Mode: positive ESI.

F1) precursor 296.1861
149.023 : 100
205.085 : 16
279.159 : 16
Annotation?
Likely Dibutyl phthalate, CCCCOC(=O)c1ccccc1C(=O)OCCCC or a close isomer (C16H22O4, [M+NH4]+). Class: Benzene and substituted derivatives. (p = 0.90). Elutes at 7.9 min.
Annotated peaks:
- 149.023: C8H5O3+
- 279.159: C16H23O4+ (NH3 lost)
Candidates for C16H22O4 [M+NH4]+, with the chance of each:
- Dibutyl phthalate, CCCCOC(=O)c1ccccc1C(=O)OCCCC, p=0.45
- Diisobutyl phthalate, CC(C)COC(=O)c1ccccc1C(=O)OCC(C)C, p=0.03
- not listed, p=0.52

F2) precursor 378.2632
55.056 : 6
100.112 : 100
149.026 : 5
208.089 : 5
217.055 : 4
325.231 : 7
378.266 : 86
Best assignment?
C22H36NO4+; most likely C22H35NO4 as [M+H]+. No structure assigned. Class: Benzene and substituted derivatives. This scan alone may not settle the call. (p = 0.80). Elutes at 7.9 min.
Annotated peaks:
- 100.112: C6H14N+
- 378.266: precursor
Candidates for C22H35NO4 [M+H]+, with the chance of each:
- CCCCCCCCOC(=O)c1ccccc1C(=O)OCCN(CC)CC, p=0.12
- not listed, p=0.88

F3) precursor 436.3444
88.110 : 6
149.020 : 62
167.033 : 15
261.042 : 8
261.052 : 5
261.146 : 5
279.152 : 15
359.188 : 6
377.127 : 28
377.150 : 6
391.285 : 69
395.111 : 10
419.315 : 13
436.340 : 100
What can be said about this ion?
Best ion formula, uncertain: C26H46NO4+. This scan alone may not settle the call. Elutes at 7.9 min.

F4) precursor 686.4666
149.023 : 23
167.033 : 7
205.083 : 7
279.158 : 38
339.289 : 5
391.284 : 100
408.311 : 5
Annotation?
Best ion formula, uncertain: C40H64NO8+. This ion alone may not settle the call. (p = 0.67). Elutes at 7.9 min.
Annotated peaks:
- 149.023: C8H5O3+
- 167.033: C8H7O4+
- 279.158: C16H23O4+
- 339.289: C21H39O3+
- 391.284: C24H39O4+
- 408.311: C24H42NO4+

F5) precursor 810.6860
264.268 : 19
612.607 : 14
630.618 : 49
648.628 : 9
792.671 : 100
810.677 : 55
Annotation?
A weak lead: HexCer 42:2;O2, C48H91NO8, [M+H]+. (p = 0.55). Elutes at 8.0 min.
Annotated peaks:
- 264.268: C18H34N+
- 612.607: C42H78NO+
- 630.618: C42H80NO2+
- 648.628: C42H82NO3+
- 792.671: C48H90NO7+ (H2O lost)
- 810.677: precursor

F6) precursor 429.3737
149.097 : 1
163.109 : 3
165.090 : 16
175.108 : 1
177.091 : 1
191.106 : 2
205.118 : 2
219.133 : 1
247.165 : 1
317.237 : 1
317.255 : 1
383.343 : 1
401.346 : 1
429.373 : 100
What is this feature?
Composition C29H49O2+; not identified further. Class: Prenol lipids. This scan alone may not settle the call. (p = 0.97). Elutes at 8.0 min.
Annotated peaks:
- 149.097: C10H13O+
- 165.090: C10H13O2+
- 177.091: C11H13O2+
- 191.106: C12H15O2+
- 429.373: precursor
Candidates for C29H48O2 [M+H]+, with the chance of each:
- Cc1c(C)c2c(c(C)c1O)C=CC(C)(CCCC(C)CCCC(C)CCCC(C)C)O2, p=0.24
- C=C(C)C(CCC(C)CCCC(C)C)CCC1(C)CCc2c(C)c(O)c(C)c(C)c2O1, p=0.04
- not listed, p=0.72

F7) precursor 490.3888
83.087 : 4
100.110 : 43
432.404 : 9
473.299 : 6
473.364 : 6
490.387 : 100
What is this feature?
Composition C30H52NO4+; not identified further. This scan alone may not settle the call. Elutes at 8.0 min.

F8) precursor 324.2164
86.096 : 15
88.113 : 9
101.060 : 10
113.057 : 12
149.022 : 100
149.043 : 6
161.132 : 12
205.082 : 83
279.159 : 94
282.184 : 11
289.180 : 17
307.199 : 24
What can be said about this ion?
Best ion formula, uncertain: C18H30NO4+. This scan alone may not settle the call. (p = 0.90). Elutes at 8.0 min.
Annotated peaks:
- 86.096: C5H12N+
- 88.113: C5H14N+
- 101.060: C5H9O2+
- 149.022: C8H5O3+
- 161.132: C12H17+
- 279.159: C16H23O4+ (C2H7N lost)
- 282.184: C16H26O4+•
- 289.180: C18H25O3+ (H2O + NH3 lost)

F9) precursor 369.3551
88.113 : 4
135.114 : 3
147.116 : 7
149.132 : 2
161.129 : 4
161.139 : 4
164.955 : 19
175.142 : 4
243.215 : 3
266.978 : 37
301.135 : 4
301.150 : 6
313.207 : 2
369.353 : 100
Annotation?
Best ion formula, uncertain: C27H45+. This scan alone may not settle the call. Elutes at 8.1 min.

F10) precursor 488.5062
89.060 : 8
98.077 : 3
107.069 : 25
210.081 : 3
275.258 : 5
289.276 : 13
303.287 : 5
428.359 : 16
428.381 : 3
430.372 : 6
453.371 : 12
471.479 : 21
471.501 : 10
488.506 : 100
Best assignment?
C30H66NO3+; most likely C30H62O3 as [M+NH4]+. No structure assigned. Class: Organooxygen compounds. (p = 0.88). Elutes at 8.1 min.
Annotated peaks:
- 107.069: C4H11O3+
- 275.258: C16H35O3+
- 289.276: C17H37O3+
- 303.287: C18H39O3+
- 471.479: C30H63O3+ (NH3 lost)
- 488.506: precursor
Candidates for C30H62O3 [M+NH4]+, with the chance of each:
- 1-[2-(2-tridecoxyethoxy)ethoxy]tridecane, CCCCCCCCCCCCCOCCOCCOCCCCCCCCCCCCC, p=0.22
- 1-[2-(2-dodecoxyethoxy)ethoxy]tetradecane, CCCCCCCCCCCCCCOCCOCCOCCCCCCCCCCCC, p=0.09
- CCCCCCCCCCCCCCCCCCCCCCCCCCOCCOCCO (in silico), p=0.04
- not listed, p=0.65

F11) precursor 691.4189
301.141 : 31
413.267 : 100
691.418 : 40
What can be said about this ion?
Best ion formula, uncertain: C40H60NaO8+. This scan alone may not settle the call. (p = 0.87). Elutes at 8.2 min.

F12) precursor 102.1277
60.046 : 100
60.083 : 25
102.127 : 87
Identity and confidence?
Best ion formula, uncertain: C6H16N+. Much of the strong signal is not assigned to this ion. Elutes at 8.2 min.

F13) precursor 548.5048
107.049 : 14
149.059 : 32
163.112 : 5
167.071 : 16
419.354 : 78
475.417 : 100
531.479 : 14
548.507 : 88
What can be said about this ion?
Likely Irganox 1076, CCCCCCCCCCCCCCCCCCOC(=O)CCc1cc(C(C)(C)C)c(O)c(C(C)(C)C)c1 or a close isomer (C35H62O3, [M+NH4]+). Class: Fatty Acyls. (p = 0.77). Elutes at 8.2 min.
Annotated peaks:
- 107.049: C7H7O+
- 149.059: C9H9O2+
- 163.112: C11H15O+
- 167.071: C9H11O3+
- 419.354: C27H47O3+
- 475.417: C31H55O3+ (C4H11N lost)
- 531.479: C35H63O3+ (NH3 lost)
- 548.507: precursor
Candidates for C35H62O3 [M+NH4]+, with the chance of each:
- Irganox 1076, CCCCCCCCCCCCCCCCCCOC(=O)CCc1cc(C(C)(C)C)c(O)c(C(C)(C)C)c1, p=0.77
- octadecyl 3-(2,3-ditert-butyl-4-hydroxyphenyl)propanoate, CCCCCCCCCCCCCCCCCCOC(=O)CCc1ccc(O)c(C(C)(C)C)c1C(C)(C)C, p=0.03
- not listed, p=0.20

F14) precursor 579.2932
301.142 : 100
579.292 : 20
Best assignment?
Best ion formula, uncertain: C32H44NaO8+. This scan alone may not settle the call. (p = 0.85). Elutes at 8.2 min.

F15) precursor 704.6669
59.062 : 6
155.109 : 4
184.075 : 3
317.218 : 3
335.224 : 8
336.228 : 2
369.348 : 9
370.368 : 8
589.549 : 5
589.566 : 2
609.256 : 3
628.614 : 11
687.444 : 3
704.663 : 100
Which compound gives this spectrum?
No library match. Candidate ion formulas, none certain: C44H86N3O3+ (61% of fragment height). Elutes at 8.2 min.

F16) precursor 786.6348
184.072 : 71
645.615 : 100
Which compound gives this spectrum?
Best ion formula, uncertain: C45H89NO7P+. This scan alone may not settle the call. (p = 0.77). Elutes at 8.3 min.
Annotated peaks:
- 184.072: C5H15NO4P+
- 645.615: C43H81O3+

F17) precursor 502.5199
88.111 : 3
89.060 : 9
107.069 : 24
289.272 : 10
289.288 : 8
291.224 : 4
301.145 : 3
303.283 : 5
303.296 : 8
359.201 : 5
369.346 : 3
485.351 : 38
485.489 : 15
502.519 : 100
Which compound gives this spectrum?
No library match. Formula: undetermined. Losses from the precursor: NH3 to 485.489. Small ions: 107.069 C4H11O3+, 89.060 C4H9O2+, 88.111 C5H14N+. Often a marker: 89.060 (polyethylene glycol unit); isomers are possible. Elutes at 8.4 min.

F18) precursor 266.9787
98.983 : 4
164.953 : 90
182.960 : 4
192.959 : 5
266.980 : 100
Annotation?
Reads as inorganic or metal-containing ion. (p = 0.80). Elutes at 8.4 min.

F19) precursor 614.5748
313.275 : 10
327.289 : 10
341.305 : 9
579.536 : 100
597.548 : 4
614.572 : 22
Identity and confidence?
Best ion formula, uncertain: C37H76NO5+. Elutes at 8.5 min.
Annotated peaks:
- 313.275: C19H37O3+
- 327.289: C20H39O3+
- 341.305: C21H41O3+
- 579.536: C37H71O4+ (H2O + NH3 lost)
- 597.548: C37H73O5+ (NH3 lost)
- 614.572: precursor

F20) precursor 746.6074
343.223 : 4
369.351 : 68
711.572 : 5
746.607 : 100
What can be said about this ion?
Likely the lipid CE 22:6;O2 (C49H76O4, [M+NH4]+). (p = 0.79). Elutes at 8.6 min.
Annotated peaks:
- 369.351: C27H45+
- 711.572: C49H75O3+ (H2O + NH3 lost)
- 746.607: precursor

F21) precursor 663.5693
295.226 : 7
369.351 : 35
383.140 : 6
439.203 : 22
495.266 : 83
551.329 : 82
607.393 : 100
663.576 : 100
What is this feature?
Composition C45H75O3+; not identified further. This scan alone may not settle the call. Elutes at 8.6 min.

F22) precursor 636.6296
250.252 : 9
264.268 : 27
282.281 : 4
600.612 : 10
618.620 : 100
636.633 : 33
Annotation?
A weak lead: Cer 41:1;O2, C41H81NO3, [M+H]+. (p = 0.55). Elutes at 8.8 min.
Annotated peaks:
- 250.252: C17H32N+
- 264.268: C18H34N+
- 600.612: C41H78NO+ (2 H2O lost)
- 618.620: C41H80NO2+ (H2O lost)
- 636.633: precursor

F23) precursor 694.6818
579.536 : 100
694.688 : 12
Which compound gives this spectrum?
Reads as inorganic or metal-containing ion. (p = 0.80). Elutes at 8.8 min.

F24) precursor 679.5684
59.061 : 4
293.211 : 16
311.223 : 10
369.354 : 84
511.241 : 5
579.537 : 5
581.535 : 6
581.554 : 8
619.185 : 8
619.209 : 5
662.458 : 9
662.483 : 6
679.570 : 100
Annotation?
Best ion formula, uncertain: C45H75O4+. Class: Steroids and steroid derivatives. This scan alone may not settle the call. (p = 0.73). Elutes at 8.9 min.
Annotated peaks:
- 293.211: C18H29O3+
- 311.223: C18H31O4+
- 369.354: C27H45+
- 579.537: C37H71O4+
- 679.570: precursor

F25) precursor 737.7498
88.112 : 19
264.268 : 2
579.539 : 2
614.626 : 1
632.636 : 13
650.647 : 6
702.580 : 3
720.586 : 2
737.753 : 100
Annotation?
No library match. Candidate ion formulas, none certain: C47H97N2O3+ (46% of fragment height). Small ions: 88.112 C5H14N+. Elutes at 9.0 min.

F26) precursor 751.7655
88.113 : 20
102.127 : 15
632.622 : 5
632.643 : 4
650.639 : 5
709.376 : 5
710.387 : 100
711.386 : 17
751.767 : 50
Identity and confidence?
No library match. Formula: undetermined. Small ions: 102.127 C6H16N+, 88.113 C5H14N+. Elutes at 9.0 min.

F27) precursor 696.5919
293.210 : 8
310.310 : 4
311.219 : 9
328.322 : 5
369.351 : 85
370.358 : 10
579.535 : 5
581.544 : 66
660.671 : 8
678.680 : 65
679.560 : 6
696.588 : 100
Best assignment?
Composition C45H78NO4+; not identified further. This scan alone may not settle the call. Elutes at 9.1 min.

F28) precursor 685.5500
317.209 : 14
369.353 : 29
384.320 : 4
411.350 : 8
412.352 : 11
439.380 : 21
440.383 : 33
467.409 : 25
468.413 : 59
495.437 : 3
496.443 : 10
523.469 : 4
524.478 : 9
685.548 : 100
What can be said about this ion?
Best ion formula, uncertain: C45H74NaO3+. This ion alone may not settle the call. Elutes at 9.2 min.

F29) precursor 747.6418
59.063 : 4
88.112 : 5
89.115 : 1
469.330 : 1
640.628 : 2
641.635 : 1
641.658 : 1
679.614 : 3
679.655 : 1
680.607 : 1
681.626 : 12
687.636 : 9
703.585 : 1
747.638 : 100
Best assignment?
Best ion formula, uncertain: C49H83N2O3+. This ion alone may not settle the call. (p = 0.62). Elutes at 9.3 min.
Annotated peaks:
- 88.112: C5H14N+
- 640.628: C43H80N2O+•
- 679.614: C45H79N2O2+ (C4H4O lost)
- 681.626: C45H81N2O2+ (C4H2O lost)
- 747.638: precursor

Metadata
Sample origin: Mus musculus
Material: plasma
Treatment: control diet
Time: 24 weeks of age
Strain: C57BL/6
Data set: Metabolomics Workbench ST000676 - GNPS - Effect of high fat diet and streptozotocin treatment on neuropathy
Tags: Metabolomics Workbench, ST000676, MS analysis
